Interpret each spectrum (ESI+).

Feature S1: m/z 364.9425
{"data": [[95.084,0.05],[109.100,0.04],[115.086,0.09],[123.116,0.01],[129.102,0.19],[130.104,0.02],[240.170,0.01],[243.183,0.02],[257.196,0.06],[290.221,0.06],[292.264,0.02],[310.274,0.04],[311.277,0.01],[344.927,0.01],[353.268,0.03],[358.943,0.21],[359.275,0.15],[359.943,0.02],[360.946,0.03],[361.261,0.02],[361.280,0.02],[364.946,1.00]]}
Fragments with one fitting formula: 115.086 C5H11N2O+. RT = 348 s

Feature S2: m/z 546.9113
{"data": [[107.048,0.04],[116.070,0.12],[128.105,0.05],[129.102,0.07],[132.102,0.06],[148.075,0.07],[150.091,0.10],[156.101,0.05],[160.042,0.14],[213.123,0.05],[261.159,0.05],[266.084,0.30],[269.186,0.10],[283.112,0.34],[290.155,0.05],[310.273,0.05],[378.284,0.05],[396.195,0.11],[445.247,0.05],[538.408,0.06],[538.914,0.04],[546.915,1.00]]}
Fragments with one fitting formula: 116.070 C5H10NO2+. RT = 349 s

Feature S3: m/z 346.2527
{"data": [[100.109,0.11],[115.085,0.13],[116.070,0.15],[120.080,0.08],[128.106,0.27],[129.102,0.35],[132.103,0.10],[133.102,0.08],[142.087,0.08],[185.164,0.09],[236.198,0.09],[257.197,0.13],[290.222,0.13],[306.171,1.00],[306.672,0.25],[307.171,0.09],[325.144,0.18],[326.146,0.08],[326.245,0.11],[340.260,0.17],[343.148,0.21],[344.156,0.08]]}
Losses from the precursor: HF to 326.245. Fragments with one fitting formula: 116.070 C5H10NO2+, 115.085 C5H11N2O+. RT = 350 s

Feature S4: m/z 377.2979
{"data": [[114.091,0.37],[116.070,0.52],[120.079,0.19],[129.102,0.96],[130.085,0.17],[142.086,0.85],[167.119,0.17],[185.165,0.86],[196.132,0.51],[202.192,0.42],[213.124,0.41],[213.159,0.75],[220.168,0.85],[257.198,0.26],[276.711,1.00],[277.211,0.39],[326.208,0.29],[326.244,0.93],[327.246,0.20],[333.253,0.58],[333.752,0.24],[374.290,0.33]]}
Fragments with one fitting formula: 116.070 C5H10NO2+. RT = 354 s

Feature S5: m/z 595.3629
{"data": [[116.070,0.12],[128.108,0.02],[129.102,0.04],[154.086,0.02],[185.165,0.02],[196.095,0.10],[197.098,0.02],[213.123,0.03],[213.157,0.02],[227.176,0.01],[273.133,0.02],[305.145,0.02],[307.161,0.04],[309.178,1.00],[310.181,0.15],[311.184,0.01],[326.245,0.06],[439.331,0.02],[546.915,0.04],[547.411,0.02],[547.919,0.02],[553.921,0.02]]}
Tentative composition C28H52N4NaO8+. Confidence 0.61. RT = 355 s.
Peak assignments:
116.070: C5H10NO2+

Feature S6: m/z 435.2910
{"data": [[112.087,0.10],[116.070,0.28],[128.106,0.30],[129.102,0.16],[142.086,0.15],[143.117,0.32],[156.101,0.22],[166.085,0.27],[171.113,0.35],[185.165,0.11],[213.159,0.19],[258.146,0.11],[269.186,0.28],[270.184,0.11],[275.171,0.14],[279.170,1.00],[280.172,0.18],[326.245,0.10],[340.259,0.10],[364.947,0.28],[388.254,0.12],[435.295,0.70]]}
Fragments with one fitting formula: 116.070 C5H10NO2+. RT = 355 s

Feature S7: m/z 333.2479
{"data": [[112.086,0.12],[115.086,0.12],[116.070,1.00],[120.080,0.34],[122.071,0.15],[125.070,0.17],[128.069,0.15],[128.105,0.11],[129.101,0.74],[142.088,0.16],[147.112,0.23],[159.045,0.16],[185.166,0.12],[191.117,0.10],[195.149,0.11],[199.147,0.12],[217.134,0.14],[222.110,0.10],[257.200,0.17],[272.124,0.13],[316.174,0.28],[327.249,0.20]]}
Fragments with one fitting formula: 116.070 C5H10NO2+, 115.086 C5H11N2O+. Ranked ion formulas (unconfirmed): C20H33N2O2+ (81% of fragment height). RT = 356 s

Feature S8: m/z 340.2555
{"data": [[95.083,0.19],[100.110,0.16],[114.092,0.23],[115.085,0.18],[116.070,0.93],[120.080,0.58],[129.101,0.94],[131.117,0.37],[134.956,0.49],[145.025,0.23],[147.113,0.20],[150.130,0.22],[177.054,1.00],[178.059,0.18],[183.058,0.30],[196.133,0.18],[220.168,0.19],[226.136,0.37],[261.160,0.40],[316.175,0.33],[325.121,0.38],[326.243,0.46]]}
Fragments with one fitting formula: 116.070 C5H10NO2+, 115.085 C5H11N2O+, 114.092 C6H12NO+, 100.110 C6H14N+. RT = 357 s

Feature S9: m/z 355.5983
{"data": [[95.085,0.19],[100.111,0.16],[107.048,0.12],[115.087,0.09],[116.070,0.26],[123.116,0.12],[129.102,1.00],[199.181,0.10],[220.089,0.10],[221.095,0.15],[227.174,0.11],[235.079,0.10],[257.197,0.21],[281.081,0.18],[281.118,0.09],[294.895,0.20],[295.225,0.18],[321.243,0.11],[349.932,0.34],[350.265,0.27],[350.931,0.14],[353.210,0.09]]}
Fragments with one fitting formula: 116.070 C5H10NO2+, 115.087 C5H11N2O+, 100.111 C6H14N+. RT = 359 s

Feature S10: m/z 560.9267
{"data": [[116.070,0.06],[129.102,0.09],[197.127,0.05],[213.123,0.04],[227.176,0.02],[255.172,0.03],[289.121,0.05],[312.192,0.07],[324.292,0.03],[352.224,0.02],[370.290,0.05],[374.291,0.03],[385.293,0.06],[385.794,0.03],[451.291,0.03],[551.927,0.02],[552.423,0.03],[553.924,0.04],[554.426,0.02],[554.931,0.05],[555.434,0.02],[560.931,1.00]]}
Fragments with one fitting formula: 116.070 C5H10NO2+. RT = 360 s

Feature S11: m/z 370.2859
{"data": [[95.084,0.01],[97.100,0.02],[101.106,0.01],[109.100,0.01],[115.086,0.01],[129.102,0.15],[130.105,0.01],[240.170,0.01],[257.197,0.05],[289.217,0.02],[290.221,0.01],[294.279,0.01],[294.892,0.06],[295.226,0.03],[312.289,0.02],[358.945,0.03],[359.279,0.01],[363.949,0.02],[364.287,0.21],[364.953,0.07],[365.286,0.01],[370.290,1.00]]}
Fragments with one fitting formula: 115.086 C5H11N2O+, 97.100 C7H13+. RT = 362 s

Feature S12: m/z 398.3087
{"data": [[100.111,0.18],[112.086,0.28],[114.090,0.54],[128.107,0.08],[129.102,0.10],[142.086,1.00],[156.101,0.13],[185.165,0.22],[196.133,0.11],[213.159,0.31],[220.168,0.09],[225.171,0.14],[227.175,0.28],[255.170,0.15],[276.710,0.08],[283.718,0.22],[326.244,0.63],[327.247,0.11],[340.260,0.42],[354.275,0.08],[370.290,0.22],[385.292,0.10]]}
Fragments with one fitting formula: 100.111 C6H14N+. RT = 362 s

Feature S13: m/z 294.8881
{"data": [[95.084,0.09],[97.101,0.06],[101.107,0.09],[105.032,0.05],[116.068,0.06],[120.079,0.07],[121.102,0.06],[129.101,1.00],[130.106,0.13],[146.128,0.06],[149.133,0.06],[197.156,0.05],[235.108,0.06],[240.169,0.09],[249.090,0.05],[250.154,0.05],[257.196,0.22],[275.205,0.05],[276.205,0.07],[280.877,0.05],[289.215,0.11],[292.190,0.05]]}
Unassigned. RT = 363 s

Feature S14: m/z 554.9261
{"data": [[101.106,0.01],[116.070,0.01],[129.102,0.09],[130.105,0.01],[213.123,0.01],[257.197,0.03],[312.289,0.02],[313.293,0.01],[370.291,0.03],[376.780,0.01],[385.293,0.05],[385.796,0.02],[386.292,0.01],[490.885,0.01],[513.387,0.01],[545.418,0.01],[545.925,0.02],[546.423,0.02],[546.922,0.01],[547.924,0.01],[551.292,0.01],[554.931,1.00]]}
Fragments with one fitting formula: 116.070 C5H10NO2+, 101.106 C5H13N2+. RT = 364 s

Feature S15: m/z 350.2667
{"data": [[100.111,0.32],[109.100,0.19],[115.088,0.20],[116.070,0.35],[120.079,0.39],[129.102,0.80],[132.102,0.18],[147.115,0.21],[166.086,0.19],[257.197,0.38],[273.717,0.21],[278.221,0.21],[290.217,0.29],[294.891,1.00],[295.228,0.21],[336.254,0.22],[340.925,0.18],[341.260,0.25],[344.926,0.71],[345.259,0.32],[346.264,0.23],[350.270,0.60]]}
The ion is C21H36NO3+. A better scan would help confirm this. Much of the strong signal is not assigned to this ion. RT = 364 s

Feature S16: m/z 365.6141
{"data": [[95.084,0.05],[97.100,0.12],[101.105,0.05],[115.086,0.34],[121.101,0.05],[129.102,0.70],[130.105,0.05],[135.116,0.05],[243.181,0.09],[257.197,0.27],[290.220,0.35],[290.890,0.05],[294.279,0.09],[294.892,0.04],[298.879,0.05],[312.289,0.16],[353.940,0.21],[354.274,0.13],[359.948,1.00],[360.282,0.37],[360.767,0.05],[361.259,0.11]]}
Fragments with one fitting formula: 115.086 C5H11N2O+, 101.105 C5H13N2+, 97.100 C7H13+. RT = 367 s

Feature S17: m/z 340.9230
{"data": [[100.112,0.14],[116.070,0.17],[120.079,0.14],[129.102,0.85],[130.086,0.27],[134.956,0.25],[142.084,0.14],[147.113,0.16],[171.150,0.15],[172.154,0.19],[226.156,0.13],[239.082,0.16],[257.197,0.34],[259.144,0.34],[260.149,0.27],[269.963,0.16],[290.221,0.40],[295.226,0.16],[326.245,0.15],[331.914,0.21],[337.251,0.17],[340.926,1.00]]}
Fragments with one fitting formula: 116.070 C5H10NO2+, 100.112 C6H14N+. RT = 368 s

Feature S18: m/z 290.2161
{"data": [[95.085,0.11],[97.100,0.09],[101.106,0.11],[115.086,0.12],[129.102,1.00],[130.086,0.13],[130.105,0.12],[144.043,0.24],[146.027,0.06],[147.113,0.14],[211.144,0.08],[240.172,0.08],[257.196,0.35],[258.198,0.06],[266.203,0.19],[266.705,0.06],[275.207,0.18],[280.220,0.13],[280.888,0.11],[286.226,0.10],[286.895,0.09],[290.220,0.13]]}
Fragments with one fitting formula: 115.086 C5H11N2O+, 101.106 C5H13N2+, 97.100 C7H13+. RT = 369 s

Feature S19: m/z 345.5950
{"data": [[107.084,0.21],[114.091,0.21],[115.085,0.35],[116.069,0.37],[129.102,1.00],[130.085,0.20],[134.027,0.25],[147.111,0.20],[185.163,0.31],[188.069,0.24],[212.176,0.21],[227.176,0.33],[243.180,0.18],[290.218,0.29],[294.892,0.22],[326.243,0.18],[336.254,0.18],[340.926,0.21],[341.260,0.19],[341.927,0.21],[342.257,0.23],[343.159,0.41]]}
Fragments with one fitting formula: 116.069 C5H10NO2+, 115.085 C5H11N2O+. RT = 370 s

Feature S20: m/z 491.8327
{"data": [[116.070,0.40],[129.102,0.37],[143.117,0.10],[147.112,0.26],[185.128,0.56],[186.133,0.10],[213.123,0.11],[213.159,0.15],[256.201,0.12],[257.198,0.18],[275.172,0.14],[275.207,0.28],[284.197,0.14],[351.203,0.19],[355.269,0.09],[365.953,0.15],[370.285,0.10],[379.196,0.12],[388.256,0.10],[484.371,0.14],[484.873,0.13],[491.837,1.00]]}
Fragments with one fitting formula: 116.070 C5H10NO2+. RT = 371 s

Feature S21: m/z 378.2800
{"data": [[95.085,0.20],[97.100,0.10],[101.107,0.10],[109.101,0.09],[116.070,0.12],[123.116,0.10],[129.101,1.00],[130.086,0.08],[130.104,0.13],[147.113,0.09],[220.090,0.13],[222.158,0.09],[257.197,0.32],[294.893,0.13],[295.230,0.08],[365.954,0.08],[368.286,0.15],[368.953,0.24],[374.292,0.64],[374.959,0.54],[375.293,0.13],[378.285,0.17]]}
Fragments with one fitting formula: 116.070 C5H10NO2+, 101.107 C5H13N2+, 97.100 C7H13+. RT = 371 s

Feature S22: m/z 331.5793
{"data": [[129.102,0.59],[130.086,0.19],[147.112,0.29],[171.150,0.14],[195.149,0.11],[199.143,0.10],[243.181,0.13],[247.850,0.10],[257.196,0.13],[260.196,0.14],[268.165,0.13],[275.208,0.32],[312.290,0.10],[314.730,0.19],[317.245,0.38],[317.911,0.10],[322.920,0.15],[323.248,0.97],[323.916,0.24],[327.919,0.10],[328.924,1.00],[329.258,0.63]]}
No confident match or formula. RT = 372 s

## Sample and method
Sample origin: Photorhabdus or Xenorhabdus
Acquired on: impact
Study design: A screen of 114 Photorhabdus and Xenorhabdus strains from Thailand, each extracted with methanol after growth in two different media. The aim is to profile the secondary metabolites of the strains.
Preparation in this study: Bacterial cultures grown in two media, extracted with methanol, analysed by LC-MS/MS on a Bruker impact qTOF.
Extract: methanol
Material: bacterial culture extract
Method: Bruker impact qTOF LC-MS/MS
Dataset: PhotoXeno Thai screen
